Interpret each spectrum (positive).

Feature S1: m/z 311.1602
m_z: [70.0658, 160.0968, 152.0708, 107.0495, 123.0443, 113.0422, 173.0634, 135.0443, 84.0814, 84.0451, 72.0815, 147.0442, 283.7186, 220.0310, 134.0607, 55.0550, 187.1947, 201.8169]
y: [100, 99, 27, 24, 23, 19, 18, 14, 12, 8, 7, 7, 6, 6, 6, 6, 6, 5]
Best ion formula, uncertain: C15H23N2O5+. Energy setting: 27.5.
Assigned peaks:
  55.0550 = C4H7+
  70.0658 = C4H8N+
  72.0815 = C4H10N+
  84.0451 = C4H6NO+
  84.0814 = C5H10N+
  107.0495 = C7H7O+
  123.0443 = C7H7O2+ loss of C8H16N2O3
  134.0607 = C8H8NO+ loss of C7H15NO4
  135.0443 = C8H7O2+ loss of C7H16N2O3
  147.0442 = C9H7O2+ loss of C6H16N2O3
  152.0708 = C8H10NO2+ loss of C7H13NO3
  160.0968 = C7H14NO3+ loss of C8H9NO2

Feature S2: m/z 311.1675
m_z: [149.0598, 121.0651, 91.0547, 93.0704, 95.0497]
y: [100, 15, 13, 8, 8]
Candidate ion formulas, none certain: C17H27O3S+, score 0.53. Under C17H27O3S+: peaks explained: 149.0598 C9H9O2+, 121.0651 C8H9O+, 95.0497 C6H7O+, 93.0704 C7H9+, 91.0547 C7H7+. Energy setting: 27.5.

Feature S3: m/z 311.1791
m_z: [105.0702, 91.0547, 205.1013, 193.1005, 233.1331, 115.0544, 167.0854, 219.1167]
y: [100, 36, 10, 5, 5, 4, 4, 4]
Candidate ion formulas, none certain: C24H23+, score 0.76; C16H27N2O2S+, score 0.10. Under C24H23+: fragments: 233.1331 C18H17+, 219.1167 C17H15+, 205.1013 C16H13+, 167.0854 C13H11+, 115.0544 C9H7+, 105.0702 C8H9+, 91.0547 C7H7+. Energy setting: 27.5.

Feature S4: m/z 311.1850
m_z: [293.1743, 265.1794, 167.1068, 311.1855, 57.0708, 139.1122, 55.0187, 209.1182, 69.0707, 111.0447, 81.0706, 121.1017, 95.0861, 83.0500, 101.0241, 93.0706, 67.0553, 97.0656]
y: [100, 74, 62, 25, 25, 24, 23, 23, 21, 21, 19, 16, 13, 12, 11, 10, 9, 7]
Ion C17H27O5+, likely [M+H]+ of C17H26O5; structure open. Energy setting: 27.5.
Assigned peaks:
  55.0187 = C3H3O+
  57.0708 = C4H9+
  67.0553 = C5H7+
  69.0707 = C5H9+
  81.0706 = C6H9+
  83.0500 = C5H7O+
  93.0706 = C7H9+
  95.0861 = C7H11+
  97.0656 = C6H9O+
  101.0241 = C4H5O3+
  111.0447 = C6H7O2+
  121.1017 = C9H13+ loss of C8H14O5
  139.1122 = C9H15O+ loss of C8H12O4
  167.1068 = C10H15O2+ loss of C7H12O3
  209.1182 = C12H17O3+ loss of C5H10O2
  311.1855 = C17H27O5+ precursor

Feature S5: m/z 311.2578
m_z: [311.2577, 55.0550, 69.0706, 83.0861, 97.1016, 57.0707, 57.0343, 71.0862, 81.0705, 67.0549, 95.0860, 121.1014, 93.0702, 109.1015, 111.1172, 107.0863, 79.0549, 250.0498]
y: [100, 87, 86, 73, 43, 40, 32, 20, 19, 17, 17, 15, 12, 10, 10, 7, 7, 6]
A weak lead: MG 16:1, C19H36O4, [M+H-H2O]+. Energy setting: 27.5.
Assigned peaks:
  55.0550 = C4H7+
  57.0343 = C3H5O+
  57.0707 = C4H9+
  67.0549 = C5H7+
  69.0706 = C5H9+
  71.0862 = C5H11+
  79.0549 = C6H7+
  81.0705 = C6H9+
  83.0861 = C6H11+
  93.0702 = C7H9+
  95.0860 = C7H11+
  97.1016 = C7H13+
  107.0863 = C8H11+
  109.1015 = C8H13+
  111.1172 = C8H15+
  121.1014 = C9H13+ loss of C10H22O3
  311.2577 = C19H35O3+ precursor

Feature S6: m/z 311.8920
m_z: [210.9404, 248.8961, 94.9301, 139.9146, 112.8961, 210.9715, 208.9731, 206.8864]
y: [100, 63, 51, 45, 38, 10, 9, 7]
Likely inorganic or metal-containing ion. Energy setting: 27.5.

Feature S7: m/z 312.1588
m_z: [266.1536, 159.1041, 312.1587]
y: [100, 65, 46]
Best ion formula, uncertain: C19H22NO3+. Energy setting: 27.5.

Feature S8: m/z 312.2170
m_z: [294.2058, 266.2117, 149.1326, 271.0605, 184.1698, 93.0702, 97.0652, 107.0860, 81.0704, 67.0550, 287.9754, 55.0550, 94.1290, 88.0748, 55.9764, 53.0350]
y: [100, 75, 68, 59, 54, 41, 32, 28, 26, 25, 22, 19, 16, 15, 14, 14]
Composition C17H30NO4+; not identified further. Energy setting: 27.5.
Assigned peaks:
  55.0550 = C4H7+
  67.0550 = C5H7+
  81.0704 = C6H9+
  93.0702 = C7H9+
  97.0652 = C6H9O+
  107.0860 = C8H11+
  149.1326 = C11H17+ loss of C6H13NO4
  184.1698 = C11H22NO+ loss of C6H8O3
  266.2117 = C16H28NO2+ loss of CH2O2

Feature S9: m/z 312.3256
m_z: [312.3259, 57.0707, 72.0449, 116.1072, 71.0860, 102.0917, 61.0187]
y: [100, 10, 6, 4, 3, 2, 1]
Likely N,N-dimethyloctadecanamide, CCCCCCCCCCCCCCCCCC(=O)N(C)C or a close isomer (C20H41NO, [M+H]+). Likely class: Fatty Acyls. Energy setting: 27.5.
Assigned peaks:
  57.0707 = C4H9+
  71.0860 = C5H11+
  72.0449 = C3H6NO+
  102.0917 = C5H12NO+
  116.1072 = C6H14NO+ loss of C14H28
  312.3259 = C20H42NO+ precursor
Candidates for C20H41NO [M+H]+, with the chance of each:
  N,N-dimethyloctadecanamide, CCCCCCCCCCCCCCCCCC(=O)N(C)C 71%
  something else 29%

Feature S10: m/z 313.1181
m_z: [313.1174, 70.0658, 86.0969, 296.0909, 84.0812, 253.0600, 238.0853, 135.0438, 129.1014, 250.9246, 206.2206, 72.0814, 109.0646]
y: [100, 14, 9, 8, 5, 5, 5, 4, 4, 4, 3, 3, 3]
By mass alone: 109.0646 C7H9O+, 86.0969 C5H12N+, 84.0812 C5H10N+, 72.0814 C4H10N+, 70.0658 C4H8N+. Possible markers: 86.0969 (leucine or isoleucine immonium), 84.0812 (lysine or pipecolate immonium), 70.0658 (proline immonium). Energy setting: 27.5.

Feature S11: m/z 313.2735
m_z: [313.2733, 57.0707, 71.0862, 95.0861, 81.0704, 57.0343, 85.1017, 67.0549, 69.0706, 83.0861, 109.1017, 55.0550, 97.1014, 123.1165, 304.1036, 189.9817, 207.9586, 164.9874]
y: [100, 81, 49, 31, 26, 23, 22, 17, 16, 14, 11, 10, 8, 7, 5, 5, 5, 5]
Likely the lipid MG 16:0 (C19H38O4, [M+H-H2O]+). Energy setting: 27.5.
Assigned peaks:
  55.0550 = C4H7+
  57.0343 = C3H5O+
  57.0707 = C4H9+
  67.0549 = C5H7+
  69.0706 = C5H9+
  71.0862 = C5H11+
  81.0704 = C6H9+
  83.0861 = C6H11+
  85.1017 = C6H13+
  95.0861 = C7H11+
  97.1014 = C7H13+
  109.1017 = C8H13+
  123.1165 = C9H15+ loss of C10H22O3
  313.2733 = C19H37O3+ precursor

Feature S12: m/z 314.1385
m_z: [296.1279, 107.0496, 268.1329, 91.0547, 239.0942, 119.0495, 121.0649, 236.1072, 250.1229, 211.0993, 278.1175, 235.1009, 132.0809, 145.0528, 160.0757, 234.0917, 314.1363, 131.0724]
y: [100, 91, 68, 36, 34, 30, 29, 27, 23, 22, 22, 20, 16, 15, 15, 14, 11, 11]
Ion C18H20NO4+, likely [M+H]+ of C18H19NO4; structure open. Energy setting: 27.5.
Assigned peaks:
  91.0547 = C7H7+
  107.0496 = C7H7O+
  119.0495 = C8H7O+ loss of C10H13NO3
  121.0649 = C8H9O+ loss of C10H11NO3
  131.0724 = C9H9N+•
  132.0809 = C9H10N+ loss of C9H10O4
  145.0528 = C9H7NO+•
  160.0757 = C10H10NO+ loss of C8H10O3
  211.0993 = C14H13NO+•
  234.0917 = C16H12NO+ loss of C2H8O3
  236.1072 = C16H14NO+ loss of C2H6O3
  239.0942 = C15H13NO2+•
  250.1229 = C17H16NO+ loss of CH2O2 + H2O
  278.1175 = C18H16NO2+ loss of 2 H2O
  296.1279 = C18H18NO3+ loss of H2O
  314.1363 = C18H20NO4+ precursor

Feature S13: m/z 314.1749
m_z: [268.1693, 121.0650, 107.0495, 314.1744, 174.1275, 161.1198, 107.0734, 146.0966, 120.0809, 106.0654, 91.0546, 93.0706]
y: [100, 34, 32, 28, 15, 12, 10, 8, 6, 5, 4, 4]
Composition C19H24NO3+; not identified further. Energy setting: 27.5.

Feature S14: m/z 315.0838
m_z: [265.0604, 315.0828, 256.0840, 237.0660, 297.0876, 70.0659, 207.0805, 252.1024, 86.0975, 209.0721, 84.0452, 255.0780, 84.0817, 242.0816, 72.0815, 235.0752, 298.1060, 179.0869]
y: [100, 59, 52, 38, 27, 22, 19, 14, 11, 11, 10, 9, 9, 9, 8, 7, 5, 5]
By mass alone: 72.0815 C4H10N+. Energy setting: 27.5.

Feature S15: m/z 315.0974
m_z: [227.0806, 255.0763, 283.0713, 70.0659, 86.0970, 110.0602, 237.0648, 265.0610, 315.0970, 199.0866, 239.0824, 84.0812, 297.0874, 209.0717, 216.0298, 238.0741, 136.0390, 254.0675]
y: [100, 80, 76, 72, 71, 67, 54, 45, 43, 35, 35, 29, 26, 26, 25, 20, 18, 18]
Best ion formula, uncertain: C16H15N2O5+. Energy setting: 27.5.
Assigned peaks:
  70.0659 = C4H8N+
  110.0602 = C6H8NO+
  136.0390 = C7H6NO2+ loss of C9H9NO3
  199.0866 = C12H11N2O+ loss of C4H4O4
  209.0717 = C13H9N2O+ loss of C3H6O4
  216.0298 = C11H6NO4+ loss of C5H9NO
  238.0741 = C14H10N2O2+•
  239.0824 = C14H11N2O2+ loss of C2H4O3
  255.0763 = C14H11N2O3+ loss of C2H4O2
  265.0610 = C15H9N2O3+ loss of CH6O2
  283.0713 = C15H11N2O4+ loss of CH4O
  297.0874 = C16H13N2O4+ loss of H2O
  315.0970 = C16H15N2O5+ precursor

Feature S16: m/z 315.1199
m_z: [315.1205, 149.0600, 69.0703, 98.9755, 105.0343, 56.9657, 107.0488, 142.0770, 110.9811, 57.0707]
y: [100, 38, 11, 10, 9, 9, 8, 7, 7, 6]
Best ion formula, uncertain: C16H20NaO5+. Energy setting: 27.5.
Assigned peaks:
  57.0707 = C4H9+
  69.0703 = C5H9+
  105.0343 = C7H5O+
  107.0488 = C7H7O+
  149.0600 = C9H9O2+ loss of C7H11NaO3
  315.1205 = C16H20NaO5+ precursor

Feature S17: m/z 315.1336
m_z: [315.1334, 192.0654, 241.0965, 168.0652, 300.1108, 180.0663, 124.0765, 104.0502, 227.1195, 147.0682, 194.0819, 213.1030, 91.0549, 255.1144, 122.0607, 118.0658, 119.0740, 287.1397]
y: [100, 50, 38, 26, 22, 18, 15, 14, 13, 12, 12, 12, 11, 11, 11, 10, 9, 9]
Neutral losses: CO to 287.1397. By mass alone: 124.0765 C7H10NO+, 122.0607 C7H8NO+, 118.0658 C8H8N+, 104.0502 C7H6N+, 91.0549 C7H7+. Possible markers: 91.0549 (benzyl or tropylium). Energy setting: 27.5.

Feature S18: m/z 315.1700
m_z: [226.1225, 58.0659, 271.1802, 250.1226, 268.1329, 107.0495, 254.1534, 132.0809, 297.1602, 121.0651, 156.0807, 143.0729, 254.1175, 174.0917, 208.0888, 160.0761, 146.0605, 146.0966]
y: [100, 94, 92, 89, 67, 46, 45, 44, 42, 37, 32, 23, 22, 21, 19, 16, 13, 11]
Ion C18H23N2O3+, likely [M+H]+ of C18H22N2O3; structure open. Energy setting: 27.5.
Assigned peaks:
  58.0659 = C3H8N+
  107.0495 = C7H7O+
  121.0651 = C8H9O+ loss of C10H14N2O2
  132.0809 = C9H10N+ loss of C9H13NO3
  143.0729 = C10H9N+•
  146.0605 = C9H8NO+ loss of C9H15NO2
  146.0966 = C10H12N+ loss of C8H11NO3
  156.0807 = C11H10N+ loss of C7H13NO3
  160.0761 = C10H10NO+ loss of C8H13NO2
  174.0917 = C11H12NO+ loss of C7H11NO2
  208.0888 = C15H12O+•
  226.1225 = C15H16NO+ loss of C3H7NO2
  250.1226 = C17H16NO+ loss of CH7NO2
  254.1175 = C16H16NO2+ loss of C2H7NO
  268.1329 = C17H18NO2+ loss of CH5NO
  297.1602 = C18H21N2O2+ loss of H2O

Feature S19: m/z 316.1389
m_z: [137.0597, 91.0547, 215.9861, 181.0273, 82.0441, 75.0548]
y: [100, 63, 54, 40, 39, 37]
Best ion formula, uncertain: C14H22NO7+. Much of the strong signal is not assigned to this ion. Energy setting: 27.5.

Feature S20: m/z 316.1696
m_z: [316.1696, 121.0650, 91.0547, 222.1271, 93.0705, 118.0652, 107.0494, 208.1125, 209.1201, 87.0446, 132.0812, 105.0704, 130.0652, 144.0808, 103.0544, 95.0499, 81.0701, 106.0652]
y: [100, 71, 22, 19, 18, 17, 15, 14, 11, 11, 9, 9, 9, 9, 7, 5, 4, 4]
Candidate ion formulas, none certain: C22H22NO+, score 0.89. Under C22H22NO+: assigned ions: 208.1125 C15H14N+, 144.0808 C10H10N+, 132.0812 C9H10N+, 130.0652 C9H8N+, 121.0650 C8H9O+, 118.0652 C8H8N+, 107.0494 C7H7O+, 106.0652 C7H8N+, 105.0704 C8H9+, 103.0544 C8H7+, 95.0499 C6H7O+, 93.0705 C7H9+, 91.0547 C7H7+, 81.0701 C6H9+. Energy setting: 27.5.

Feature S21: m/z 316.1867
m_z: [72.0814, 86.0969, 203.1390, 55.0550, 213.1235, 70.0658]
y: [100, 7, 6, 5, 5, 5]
Ion C14H26N3O5+, likely [M+H]+ of C14H25N3O5; structure open. Energy setting: 27.5.
Assigned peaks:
  55.0550 = C4H7+
  70.0658 = C4H8N+
  72.0814 = C4H10N+
  86.0969 = C5H12N+
  203.1390 = C9H19N2O3+ loss of C5H7NO2
  213.1235 = C10H17N2O3+ loss of C4H9NO2

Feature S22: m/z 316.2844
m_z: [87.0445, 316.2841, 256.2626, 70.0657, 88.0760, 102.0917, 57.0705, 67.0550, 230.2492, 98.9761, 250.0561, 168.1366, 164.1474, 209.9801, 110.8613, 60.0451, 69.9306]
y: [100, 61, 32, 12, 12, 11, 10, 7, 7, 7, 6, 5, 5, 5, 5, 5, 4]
Tentatively 2-[dodecyl(2-hydroxyethyl)amino]ethyl acetate, CCCCCCCCCCCCN(CCO)CCOC(C)=O or a related isomer (C18H37NO3, [M+H]+). Energy setting: 27.5.
Assigned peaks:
  57.0705 = C4H9+
  60.0451 = C2H6NO+
  67.0550 = C5H7+
  70.0657 = C4H8N+
  87.0445 = C4H7O2+
  88.0760 = C4H10NO+
  102.0917 = C5H12NO+
  230.2492 = C14H32NO+ loss of C4H6O2
  316.2841 = C18H38NO3+ precursor
Candidates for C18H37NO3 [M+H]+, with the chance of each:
  2-[dodecyl(2-hydroxyethyl)amino]ethyl acetate, CCCCCCCCCCCCN(CCO)CCOC(C)=O 56%
  something else 44%

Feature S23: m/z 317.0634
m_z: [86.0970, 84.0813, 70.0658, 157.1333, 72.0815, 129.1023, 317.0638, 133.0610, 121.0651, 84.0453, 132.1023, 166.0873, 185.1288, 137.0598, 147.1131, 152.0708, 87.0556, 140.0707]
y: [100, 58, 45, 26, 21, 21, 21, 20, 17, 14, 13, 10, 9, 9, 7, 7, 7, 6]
By mass alone: 152.0708 C8H10NO2+, 147.1131 C6H15N2O2+, 140.0707 C7H10NO2+, 132.1023 C6H14NO2+, 129.1023 C6H13N2O+, 121.0651 C8H9O+, 87.0556 C3H7N2O+, 86.0970 C5H12N+, 84.0813 C5H10N+, 72.0815 C4H10N+, 70.0658 C4H8N+. Possible markers: 86.0970 (leucine or isoleucine immonium), 84.0813 (lysine or pipecolate immonium), 70.0658 (proline immonium). Energy setting: 27.5.

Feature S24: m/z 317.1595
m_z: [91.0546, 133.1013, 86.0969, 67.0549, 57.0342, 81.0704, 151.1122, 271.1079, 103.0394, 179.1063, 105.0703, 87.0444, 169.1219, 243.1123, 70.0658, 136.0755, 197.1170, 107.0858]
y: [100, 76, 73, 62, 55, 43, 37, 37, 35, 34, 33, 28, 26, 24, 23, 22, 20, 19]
By mass alone: 151.1122 C10H15O+, 136.0755 C8H10NO+, 133.1013 C10H13+, 107.0858 C8H11+, 105.0703 C8H9+, 103.0394 C4H7O3+, 91.0546 C7H7+, 87.0444 C4H7O2+, 86.0969 C5H12N+, 81.0704 C6H9+, 70.0658 C4H8N+, 67.0549 C5H7+. Possible markers: 136.0755 (tyrosine immonium), 91.0546 (benzyl or tropylium), 86.0969 (leucine or isoleucine immonium). Energy setting: 27.5.

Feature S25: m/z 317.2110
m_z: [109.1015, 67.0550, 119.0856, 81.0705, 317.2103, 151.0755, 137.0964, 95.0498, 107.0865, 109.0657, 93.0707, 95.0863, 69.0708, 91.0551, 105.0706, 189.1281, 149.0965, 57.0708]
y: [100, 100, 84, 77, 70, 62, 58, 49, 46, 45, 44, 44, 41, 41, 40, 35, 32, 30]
Ion C20H29O3+, likely [M+H]+ of C20H28O3; structure open. Energy setting: 27.5.
Assigned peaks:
  57.0708 = C4H9+
  67.0550 = C5H7+
  69.0708 = C5H9+
  81.0705 = C6H9+
  91.0551 = C7H7+
  93.0707 = C7H9+
  95.0498 = C6H7O+
  95.0863 = C7H11+
  105.0706 = C8H9+
  107.0865 = C8H11+
  109.0657 = C7H9O+
  109.1015 = C8H13+
  119.0856 = C9H11+ loss of C11H18O3
  137.0964 = C9H13O+ loss of C11H16O2
  149.0965 = C10H13O+ loss of C10H16O2
  151.0755 = C9H11O2+ loss of C11H18O
  189.1281 = C13H17O+ loss of C7H12O2
  317.2103 = C20H29O3+ precursor
Candidates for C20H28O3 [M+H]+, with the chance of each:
  hydroxyretinoate, CC(C=CC1=C(C)C(O)CCC1(C)C)=CC=CC(C)=CC(=O)O 8%
  CC=CCC1C(=O)C=C(OC(=O)C2C(C=C(C)C)C2(C)C)C1C 7%
  something else 85%

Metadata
Species named by the depositors: Marchantia polymorpha
Instrument: Q Exactive
Dataset: Reference metabolome of Marchantia polymorpha, several tissues, redundant spectra removed
